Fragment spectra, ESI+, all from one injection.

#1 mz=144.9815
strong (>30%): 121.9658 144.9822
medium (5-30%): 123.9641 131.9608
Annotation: Reads as inorganic or metal-containing ion. RT 592 s.

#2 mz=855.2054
strong (>30%): 855.2061 [precursor]
medium (5-30%): 167.0542 [C5H11O6+] 225.0469 269.9799 285.0138 299.0630 355.0667 [C15H15O10+] 356.0695 357.0711 360.0367 371.1031 372.1036 373.0983 445.1160 446.1202 447.1254 505.1012
weak (<5%): 300.0626
Annotation: Best ion formula, uncertain: C42H40NaO18+. This scan alone may not settle the call. RT 804 s.

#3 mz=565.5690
strong (>30%): 282.2796 [C18H36NO+] 310.3117 [C20H40NO+] 565.5672 [precursor]
medium (5-30%): 281.2956 [C18H37N2+] 283.2818 299.3044 [C18H39N2O+] 309.3292 311.3130 327.3397
weak (<5%): 284.2845 300.3067 328.3424 563.2647
Annotation: Likely N-[2-(hexadecanoylamino)ethyl]octadecanamide, CCCCCCCCCCCCCCCCCC(=O)NCCNC(=O)CCCCCCCCCCCCCCC or a close isomer (C36H72N2O2, [M+H]+). Class: Fatty Acyls. RT 789 s.
Candidates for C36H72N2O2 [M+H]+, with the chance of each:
N-[2-(hexadecanoylamino)ethyl]octadecanamide, CCCCCCCCCCCCCCCCCC(=O)NCCNC(=O)CCCCCCCCCCCCCCC 0.73
other 0.27

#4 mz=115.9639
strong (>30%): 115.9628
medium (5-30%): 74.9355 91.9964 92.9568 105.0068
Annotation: Reads as inorganic or metal-containing ion. This scan alone may not settle the call. RT 747 s.

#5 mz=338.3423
strong (>30%): 338.3423 [precursor]
medium (5-30%): 303.3037 [C22H39+ (H2O + NH3 lost)] 321.3127 [C22H41O+ (NH3 lost)]
weak (<5%): 81.0686 [C6H9+] 83.0790 97.1015 [C7H13+] 100.0742 [C5H10NO+] 107.0847 [C8H11+] 111.1160 [C8H15+] 114.0849 123.1217 128.1104 142.1229 [C8H16NO+] 219.2113 240.2322 [C15H30NO+ (C7H14 lost)] 268.2632 [C17H34NO+ (C5H10 lost)] 282.2811 322.3198
Annotation: A weak lead: FA 22:1 amide, C22H43NO, [M+H]+. RT 684 s.

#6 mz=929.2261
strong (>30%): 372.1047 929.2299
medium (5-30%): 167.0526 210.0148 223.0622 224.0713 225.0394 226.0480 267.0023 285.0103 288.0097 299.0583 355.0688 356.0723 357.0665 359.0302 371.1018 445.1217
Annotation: Reads as siloxane background ion. This scan alone may not settle the call. RT 846 s.

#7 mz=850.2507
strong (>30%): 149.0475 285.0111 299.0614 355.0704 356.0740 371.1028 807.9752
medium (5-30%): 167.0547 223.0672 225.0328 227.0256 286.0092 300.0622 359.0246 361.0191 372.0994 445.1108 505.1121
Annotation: Reads as siloxane background ion. This scan alone may not settle the call. RT 805 s.

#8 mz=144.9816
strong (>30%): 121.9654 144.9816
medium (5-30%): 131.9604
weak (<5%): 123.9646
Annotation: Reads as inorganic or metal-containing ion. RT 642 s.

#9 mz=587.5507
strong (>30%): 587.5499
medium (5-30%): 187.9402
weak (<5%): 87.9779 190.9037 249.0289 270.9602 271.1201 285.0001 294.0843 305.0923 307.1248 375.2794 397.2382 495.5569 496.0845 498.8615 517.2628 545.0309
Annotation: Composition C36H72N2NaO2+; not identified further. This ion alone may not settle the call. RT 786 s.

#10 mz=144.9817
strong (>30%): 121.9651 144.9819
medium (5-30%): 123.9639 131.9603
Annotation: Reads as inorganic or metal-containing ion. RT 807 s.

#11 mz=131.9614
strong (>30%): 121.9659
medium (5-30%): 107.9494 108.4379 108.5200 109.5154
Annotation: Reads as inorganic or metal-containing ion. This scan alone may not settle the call. RT 725 s.

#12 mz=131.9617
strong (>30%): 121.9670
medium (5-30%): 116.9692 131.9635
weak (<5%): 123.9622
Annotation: Reads as inorganic or metal-containing ion. This scan alone may not settle the call. RT 822 s.

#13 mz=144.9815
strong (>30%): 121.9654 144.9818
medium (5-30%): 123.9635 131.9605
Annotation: Reads as inorganic or metal-containing ion. RT 746 s.

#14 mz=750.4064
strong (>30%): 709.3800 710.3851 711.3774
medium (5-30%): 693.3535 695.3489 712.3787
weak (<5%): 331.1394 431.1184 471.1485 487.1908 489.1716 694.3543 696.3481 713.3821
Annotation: Formula candidates: C39H60NO13+ (82% of fragment height). RT 830 s.

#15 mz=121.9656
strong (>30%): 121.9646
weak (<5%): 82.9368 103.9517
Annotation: Reads as inorganic or metal-containing ion. This scan alone may not settle the call. RT 819 s.

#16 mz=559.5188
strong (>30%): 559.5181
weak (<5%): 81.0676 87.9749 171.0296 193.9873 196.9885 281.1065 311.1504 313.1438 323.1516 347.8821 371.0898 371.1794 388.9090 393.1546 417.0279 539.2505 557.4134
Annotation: Composition C34H68N2NaO2+; not identified further. This ion alone may not settle the call. RT 853 s.

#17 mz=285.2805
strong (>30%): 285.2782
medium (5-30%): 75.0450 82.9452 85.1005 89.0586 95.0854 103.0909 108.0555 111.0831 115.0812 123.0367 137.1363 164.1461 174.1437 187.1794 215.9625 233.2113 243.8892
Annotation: Composition C18H37O2+; not identified further. This scan alone may not settle the call. RT 668 s.

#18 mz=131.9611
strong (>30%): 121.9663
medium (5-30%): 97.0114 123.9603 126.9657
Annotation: Reads as inorganic or metal-containing ion. This scan alone may not settle the call. RT 725 s.

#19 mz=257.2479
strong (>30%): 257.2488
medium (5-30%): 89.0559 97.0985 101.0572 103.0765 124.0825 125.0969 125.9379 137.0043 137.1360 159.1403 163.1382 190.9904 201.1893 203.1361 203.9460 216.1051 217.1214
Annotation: Best ion formula, uncertain: C16H33O2+. RT 608 s.

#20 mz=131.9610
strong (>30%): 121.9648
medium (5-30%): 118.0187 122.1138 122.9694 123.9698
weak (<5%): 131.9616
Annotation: Reads as inorganic or metal-containing ion. This scan alone may not settle the call. RT 766 s.

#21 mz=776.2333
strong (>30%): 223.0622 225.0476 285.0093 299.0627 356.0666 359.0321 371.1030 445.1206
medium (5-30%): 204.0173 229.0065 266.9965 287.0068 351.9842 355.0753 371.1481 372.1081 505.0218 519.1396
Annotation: Reads as siloxane background ion. This scan alone may not settle the call. RT 766 s.

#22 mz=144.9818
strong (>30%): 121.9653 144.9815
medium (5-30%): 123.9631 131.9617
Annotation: Reads as inorganic or metal-containing ion. RT 841 s.

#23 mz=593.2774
strong (>30%): 593.2754 [precursor]
medium (5-30%): 447.2223 461.2309 533.2507 [C33H33N4O3+ (C2H4O2 lost)]
weak (<5%): 346.1396 [C17H20N3O5+] 403.1975 425.2505 433.2408 434.2510 445.2062 459.2424 [C32H31N2O+] 460.2262 [C32H30NO2+] 462.2330 473.2453 491.2396 505.2281 535.2587 [C34H35N2O4+ (CH2N2O lost)] 591.2487
Annotation: Best ion formula, uncertain: C35H37N4O5+. This scan alone may not settle the call. RT 600 s.

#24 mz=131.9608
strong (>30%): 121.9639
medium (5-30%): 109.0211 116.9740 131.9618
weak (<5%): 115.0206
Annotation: Reads as inorganic or metal-containing ion. This scan alone may not settle the call. RT 797 s.

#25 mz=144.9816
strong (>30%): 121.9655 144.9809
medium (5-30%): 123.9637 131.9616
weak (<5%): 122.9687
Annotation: Reads as inorganic or metal-containing ion. RT 672 s.

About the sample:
Sample origin: Citrus medica
Instrument: maXis 4G
Preparation in this study: Leaf tissue extracted with ethanol; LC-MS on a maXis 4G QTOF, plate-based runs with ethanol blanks and pooled QC injections.
Sample metadata: material: leaf; extract: ethanol; strain: Citron
Dataset: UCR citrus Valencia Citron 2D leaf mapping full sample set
